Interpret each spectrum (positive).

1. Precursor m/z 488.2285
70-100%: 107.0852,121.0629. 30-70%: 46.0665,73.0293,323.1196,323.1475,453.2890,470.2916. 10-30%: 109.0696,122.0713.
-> Fragments with one fitting formula: 107.0852 C8H11+, 73.0293 C3H5O2+. Eluted at 297 s.

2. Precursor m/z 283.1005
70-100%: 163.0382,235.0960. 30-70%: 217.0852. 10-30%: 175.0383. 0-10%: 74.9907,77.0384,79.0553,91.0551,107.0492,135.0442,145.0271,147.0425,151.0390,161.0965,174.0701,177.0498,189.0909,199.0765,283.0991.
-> Tentatively Eurothiocin A, CSC(=O)c1c(C)cc2c(c1O)CC(C(C)(C)O)O2 or a related isomer (C14H18O4S, [M+H]+). Confidence 0.50. Eluted at 300 s.
Peak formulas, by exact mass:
  m/z 283.0991 C14H19O4S+ precursor
  m/z 235.0960 C13H15O4+ (loss of CH4S)
  m/z 217.0852 C13H13O3+ (loss of CH6OS)
  m/z 199.0765 C13H11O2+ (loss of CH8O2S)
  m/z 175.0383 C10H7O3+
  m/z 163.0382 C9H7O3+
  m/z 161.0965 C11H13O+
  m/z 151.0390 C8H7O3+
  m/z 107.0492 C7H7O+
  m/z 77.0384 C6H5+
Possible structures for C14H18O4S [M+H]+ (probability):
  Eurothiocin A, CSC(=O)c1c(C)cc2c(c1O)CC(C(C)(C)O)O2 (0.20)
  CSC(=O)c1c(C)cc2c(c1O)CC(O)C(C)(C)O2 (0.04)
  not listed (0.76)

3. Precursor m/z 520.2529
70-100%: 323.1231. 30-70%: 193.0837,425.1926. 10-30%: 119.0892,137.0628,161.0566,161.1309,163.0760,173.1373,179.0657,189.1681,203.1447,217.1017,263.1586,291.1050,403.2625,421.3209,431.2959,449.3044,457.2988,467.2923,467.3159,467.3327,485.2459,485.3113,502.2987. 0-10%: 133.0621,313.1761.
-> No confident match or formula. Eluted at 301 s.

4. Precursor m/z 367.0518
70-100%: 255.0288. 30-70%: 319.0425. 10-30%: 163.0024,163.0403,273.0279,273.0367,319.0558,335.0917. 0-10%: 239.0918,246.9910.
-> Formula candidates: C11H16N2O10P+ (score 0.10, explains 86%). Eluted at 302 s.

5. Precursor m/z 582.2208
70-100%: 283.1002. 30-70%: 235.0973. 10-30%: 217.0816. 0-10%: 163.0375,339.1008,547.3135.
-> Ion C28H40NO8S2+, likely [2M+NH4]+ of C14H18O4S; structure open. Another ion of the same compound would help confirm this. Confidence 0.88. Eluted at 302 s.
Peak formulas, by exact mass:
  m/z 283.1002 C14H19O4S+
  m/z 235.0973 C13H15O4+

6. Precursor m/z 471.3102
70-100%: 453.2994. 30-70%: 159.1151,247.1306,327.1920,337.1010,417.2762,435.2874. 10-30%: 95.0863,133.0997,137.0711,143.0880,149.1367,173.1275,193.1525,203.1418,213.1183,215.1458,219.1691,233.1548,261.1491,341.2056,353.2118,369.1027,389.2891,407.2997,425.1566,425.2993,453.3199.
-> Best ion formula, uncertain: C29H43O5+. Eluted at 309 s.

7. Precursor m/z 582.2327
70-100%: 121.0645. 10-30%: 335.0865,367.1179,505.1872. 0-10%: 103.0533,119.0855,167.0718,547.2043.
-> Fragments with one fitting formula: 119.0855 C9H11+. Formula candidates: C31H36NO10+ (score 0.24, explains 94%). Eluted at 310 s.

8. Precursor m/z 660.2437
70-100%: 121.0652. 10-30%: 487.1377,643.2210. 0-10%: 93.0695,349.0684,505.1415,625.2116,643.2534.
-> Formula candidates: C24H42N3O18+ (score 0.25, explains 84%). Eluted at 312 s.

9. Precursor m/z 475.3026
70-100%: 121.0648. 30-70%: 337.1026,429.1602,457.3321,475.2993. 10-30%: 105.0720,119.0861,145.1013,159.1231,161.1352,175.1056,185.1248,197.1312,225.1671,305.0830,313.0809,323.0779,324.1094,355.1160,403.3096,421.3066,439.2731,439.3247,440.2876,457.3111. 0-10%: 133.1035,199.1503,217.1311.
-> Precursor loses HCl to 439.3247. Fragments with one fitting formula: 159.1231 C6H15N4O+, 145.1013 C11H13+, 119.0861 C9H11+. Eluted at 317 s.

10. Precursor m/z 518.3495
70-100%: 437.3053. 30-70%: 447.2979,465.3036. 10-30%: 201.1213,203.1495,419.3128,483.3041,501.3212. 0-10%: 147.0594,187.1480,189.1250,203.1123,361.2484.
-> Best ion formula, uncertain: C30H48NO6+. Confidence 0.72. Eluted at 320 s.
Peak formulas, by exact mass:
  m/z 501.3212 C30H45O6+ (loss of NH3)
  m/z 465.3036 C30H41O4+ (loss of 2 H2O + NH3)
  m/z 447.2979 C26H41NO5+•
  m/z 437.3053 C29H41O3+ (loss of CH7NO3)
  m/z 419.3128 C26H43O4+ (loss of C4H5NO2)
  m/z 187.1480 C14H19+

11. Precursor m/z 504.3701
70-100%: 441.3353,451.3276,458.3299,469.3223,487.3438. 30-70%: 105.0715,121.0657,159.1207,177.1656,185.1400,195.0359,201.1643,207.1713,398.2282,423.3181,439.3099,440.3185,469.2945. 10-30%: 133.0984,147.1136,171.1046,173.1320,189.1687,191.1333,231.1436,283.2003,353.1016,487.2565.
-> Best ion formula, uncertain: C30H50NO5+. Eluted at 323 s.

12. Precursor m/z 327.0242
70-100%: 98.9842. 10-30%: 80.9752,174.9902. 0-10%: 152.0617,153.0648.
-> Best ion formula, uncertain: C6H17O11P2+. Confidence 0.51. Eluted at 331 s.
Peak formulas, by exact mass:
  m/z 98.9842 H4O4P+
Possible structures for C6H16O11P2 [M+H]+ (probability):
  O=P(O)(O)OCC(O)COP(=O)(O)OCC(O)CO (0.34)
  O=P(O)(O)OCC(CO)OP(=O)(O)OCC(O)CO (0.07)
  not listed (0.59)

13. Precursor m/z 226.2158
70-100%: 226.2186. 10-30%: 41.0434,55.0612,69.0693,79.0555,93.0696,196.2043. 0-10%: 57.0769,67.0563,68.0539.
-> Precursor loses CH2O to 196.2043. Fragments with one fitting formula: 69.0693 C5H9+. Eluted at 336 s.

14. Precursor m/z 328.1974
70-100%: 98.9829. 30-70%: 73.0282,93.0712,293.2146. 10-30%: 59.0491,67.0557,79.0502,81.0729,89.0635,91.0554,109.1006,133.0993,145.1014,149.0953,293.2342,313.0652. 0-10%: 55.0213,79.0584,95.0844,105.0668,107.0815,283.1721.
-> Fragments with one fitting formula: 145.1014 C11H13+, 91.0554 C7H7+, 73.0282 C3H5O2+, 59.0491 C3H7O+. Eluted at 336 s.

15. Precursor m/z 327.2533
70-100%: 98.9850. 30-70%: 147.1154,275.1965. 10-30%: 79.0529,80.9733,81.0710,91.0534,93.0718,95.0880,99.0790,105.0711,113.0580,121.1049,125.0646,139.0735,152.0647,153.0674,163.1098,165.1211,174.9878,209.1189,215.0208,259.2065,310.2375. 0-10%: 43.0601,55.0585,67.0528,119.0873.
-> Best ion formula, uncertain: C19H35O4+. Some main peaks are unassigned, so the spectrum may be mixed. Eluted at 350 s.

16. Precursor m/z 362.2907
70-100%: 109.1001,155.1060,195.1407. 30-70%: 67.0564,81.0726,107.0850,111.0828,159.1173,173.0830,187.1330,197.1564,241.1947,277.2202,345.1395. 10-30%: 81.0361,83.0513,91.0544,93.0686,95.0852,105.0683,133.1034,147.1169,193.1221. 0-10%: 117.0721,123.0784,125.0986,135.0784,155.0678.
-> Composition C19H40NO5+; not identified further. Some main peaks are unassigned, so the spectrum may be mixed. Eluted at 355 s.

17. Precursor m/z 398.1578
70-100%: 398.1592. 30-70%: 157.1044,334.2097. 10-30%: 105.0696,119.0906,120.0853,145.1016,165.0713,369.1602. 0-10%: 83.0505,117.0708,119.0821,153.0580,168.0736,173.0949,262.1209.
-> Fragments with one fitting formula: 145.1016 C11H13+, 117.0708 C9H9+, 105.0696 C8H9+. Eluted at 359 s.

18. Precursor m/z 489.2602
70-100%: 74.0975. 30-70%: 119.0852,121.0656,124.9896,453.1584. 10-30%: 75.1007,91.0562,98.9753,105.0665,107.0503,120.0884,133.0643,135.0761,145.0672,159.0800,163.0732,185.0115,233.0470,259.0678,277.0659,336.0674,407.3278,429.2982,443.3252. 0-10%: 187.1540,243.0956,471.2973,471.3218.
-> Fragments with one fitting formula: 121.0656 C8H9O+, 119.0852 C9H11+, 107.0503 C7H7O+, 74.0975 C4H12N+. Eluted at 361 s.

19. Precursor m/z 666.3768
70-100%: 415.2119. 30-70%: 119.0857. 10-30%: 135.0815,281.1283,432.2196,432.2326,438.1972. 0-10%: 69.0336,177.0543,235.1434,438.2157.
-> Fragments with one fitting formula: 135.0815 C9H11O+, 119.0857 C9H11+. Eluted at 362 s.

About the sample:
Source given for the study: unidentified soil organisms
Acquired on: TripleTOF 5600
Run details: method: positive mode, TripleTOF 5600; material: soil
Data set: Nitrogen deposition soil samples
